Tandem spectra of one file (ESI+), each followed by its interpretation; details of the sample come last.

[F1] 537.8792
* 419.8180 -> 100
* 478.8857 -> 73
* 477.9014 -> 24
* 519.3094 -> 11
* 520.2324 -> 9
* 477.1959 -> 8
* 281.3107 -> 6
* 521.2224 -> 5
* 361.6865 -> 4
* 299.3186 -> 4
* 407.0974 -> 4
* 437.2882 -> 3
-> Reads as inorganic or metal-containing ion. A better scan would help confirm this. tR 33.6 min.

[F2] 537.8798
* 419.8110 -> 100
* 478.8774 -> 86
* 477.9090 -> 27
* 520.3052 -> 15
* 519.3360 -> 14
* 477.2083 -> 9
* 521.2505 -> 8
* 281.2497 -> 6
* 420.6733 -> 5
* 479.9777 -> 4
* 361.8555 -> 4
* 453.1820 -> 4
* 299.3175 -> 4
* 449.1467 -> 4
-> Reads as inorganic or metal-containing ion. A better scan would help confirm this. tR 33.9 min.

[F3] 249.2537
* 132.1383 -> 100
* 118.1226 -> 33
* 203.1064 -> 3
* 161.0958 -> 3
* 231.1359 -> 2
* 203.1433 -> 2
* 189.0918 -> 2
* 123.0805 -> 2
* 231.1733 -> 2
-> Fragments with one fitting formula: 132.1383 C7H18NO+, 118.1226 C6H16NO+. tR 33.8 min.

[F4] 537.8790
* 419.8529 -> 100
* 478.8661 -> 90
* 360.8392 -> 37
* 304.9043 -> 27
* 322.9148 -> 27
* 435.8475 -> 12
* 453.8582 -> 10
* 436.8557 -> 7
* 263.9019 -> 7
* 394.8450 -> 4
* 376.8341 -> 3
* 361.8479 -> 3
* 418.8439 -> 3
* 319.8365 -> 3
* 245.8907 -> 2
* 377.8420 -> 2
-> Reads as inorganic or metal-containing ion. tR 33.8 min.

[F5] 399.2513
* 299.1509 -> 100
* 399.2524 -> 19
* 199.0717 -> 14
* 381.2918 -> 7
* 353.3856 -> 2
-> The ion is C18H40O7P+. A better scan would help confirm this. Much of the strong signal is not assigned to this ion. tR 33.7 min.

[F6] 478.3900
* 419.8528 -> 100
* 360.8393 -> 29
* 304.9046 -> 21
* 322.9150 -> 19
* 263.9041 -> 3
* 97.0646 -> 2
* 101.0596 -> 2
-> Best ion formula, uncertain: C29H52NO4+. A better scan would help confirm this. Much of the strong signal is not assigned to this ion. tR 33.5 min.

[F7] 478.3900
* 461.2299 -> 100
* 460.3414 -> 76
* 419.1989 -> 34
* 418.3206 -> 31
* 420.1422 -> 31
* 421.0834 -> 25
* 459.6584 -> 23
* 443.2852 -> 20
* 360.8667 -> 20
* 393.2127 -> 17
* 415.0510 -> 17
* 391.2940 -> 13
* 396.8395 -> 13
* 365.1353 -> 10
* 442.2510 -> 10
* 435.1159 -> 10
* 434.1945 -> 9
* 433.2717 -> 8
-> Best ion formula, uncertain: C29H52NO4+. A better scan would help confirm this. tR 33.5 min.

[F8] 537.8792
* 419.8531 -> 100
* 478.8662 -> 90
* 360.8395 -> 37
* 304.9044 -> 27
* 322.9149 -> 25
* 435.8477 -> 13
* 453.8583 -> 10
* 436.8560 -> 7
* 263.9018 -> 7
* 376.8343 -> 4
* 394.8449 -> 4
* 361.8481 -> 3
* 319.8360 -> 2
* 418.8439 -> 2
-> Reads as inorganic or metal-containing ion. tR 33.6 min.

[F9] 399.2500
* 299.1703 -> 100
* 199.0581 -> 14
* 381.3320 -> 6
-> Best ion formula, uncertain: C18H40O7P+. A better scan would help confirm this. Much of the strong signal is not assigned to this ion. tR 33.8 min.

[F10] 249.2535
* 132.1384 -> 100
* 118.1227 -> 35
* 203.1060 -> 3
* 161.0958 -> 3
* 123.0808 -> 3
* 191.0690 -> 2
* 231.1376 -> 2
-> Fragments with one fitting formula: 132.1384 C7H18NO+, 118.1227 C6H16NO+. tR 33.6 min.

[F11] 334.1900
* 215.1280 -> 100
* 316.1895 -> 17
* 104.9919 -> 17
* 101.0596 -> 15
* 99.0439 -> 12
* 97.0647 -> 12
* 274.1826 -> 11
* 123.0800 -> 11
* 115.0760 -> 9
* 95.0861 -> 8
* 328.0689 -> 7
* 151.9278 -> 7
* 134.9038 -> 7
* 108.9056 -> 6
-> Fragments with one fitting formula: 115.0760 C6H11O2+, 101.0596 C5H9O2+, 99.0439 C5H7O2+, 97.0647 C6H9O+, 95.0861 C7H11+. tR 34.0 min.

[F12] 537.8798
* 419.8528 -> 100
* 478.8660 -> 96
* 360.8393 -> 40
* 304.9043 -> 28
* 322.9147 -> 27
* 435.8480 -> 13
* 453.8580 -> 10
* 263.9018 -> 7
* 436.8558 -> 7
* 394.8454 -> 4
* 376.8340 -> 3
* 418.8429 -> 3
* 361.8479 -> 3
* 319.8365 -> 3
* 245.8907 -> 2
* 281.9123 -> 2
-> Reads as inorganic or metal-containing ion. tR 33.9 min.

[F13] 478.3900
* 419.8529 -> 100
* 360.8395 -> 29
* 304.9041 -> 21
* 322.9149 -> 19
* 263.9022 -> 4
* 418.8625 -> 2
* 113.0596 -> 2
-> Best ion formula, uncertain: C29H52NO4+. A better scan would help confirm this. Much of the strong signal is not assigned to this ion. tR 33.6 min.

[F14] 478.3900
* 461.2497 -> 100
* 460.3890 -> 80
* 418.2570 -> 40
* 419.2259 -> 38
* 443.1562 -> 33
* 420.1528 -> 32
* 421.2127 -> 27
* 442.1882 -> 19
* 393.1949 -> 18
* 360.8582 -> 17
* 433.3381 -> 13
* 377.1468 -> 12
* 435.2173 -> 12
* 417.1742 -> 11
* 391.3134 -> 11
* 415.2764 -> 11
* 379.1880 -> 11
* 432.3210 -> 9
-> Best ion formula, uncertain: C29H52NO4+. A better scan would help confirm this. tR 34.0 min.

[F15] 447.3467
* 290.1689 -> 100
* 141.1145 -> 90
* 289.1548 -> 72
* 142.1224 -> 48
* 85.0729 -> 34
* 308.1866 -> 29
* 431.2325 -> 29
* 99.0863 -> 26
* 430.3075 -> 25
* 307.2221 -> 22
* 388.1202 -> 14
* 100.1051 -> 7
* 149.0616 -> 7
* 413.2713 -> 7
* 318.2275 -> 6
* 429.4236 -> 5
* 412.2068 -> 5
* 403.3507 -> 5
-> Best ion formula, uncertain: C28H47O4+. A better scan would help confirm this. Much of the strong signal is not assigned to this ion. tR 33.8 min.

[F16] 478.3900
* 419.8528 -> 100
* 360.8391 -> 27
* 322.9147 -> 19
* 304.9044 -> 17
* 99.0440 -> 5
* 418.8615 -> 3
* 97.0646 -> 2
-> Best ion formula, uncertain: C29H52NO4+. A better scan would help confirm this. Much of the strong signal is not assigned to this ion. tR 33.9 min.

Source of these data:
Acquired on: LTQ Velos ETD
Study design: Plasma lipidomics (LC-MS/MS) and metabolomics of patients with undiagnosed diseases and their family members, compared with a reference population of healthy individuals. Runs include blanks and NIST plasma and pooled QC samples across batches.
Method: LC-MS/MS lipidomics, positive mode
Run type: pooled QC
Dataset: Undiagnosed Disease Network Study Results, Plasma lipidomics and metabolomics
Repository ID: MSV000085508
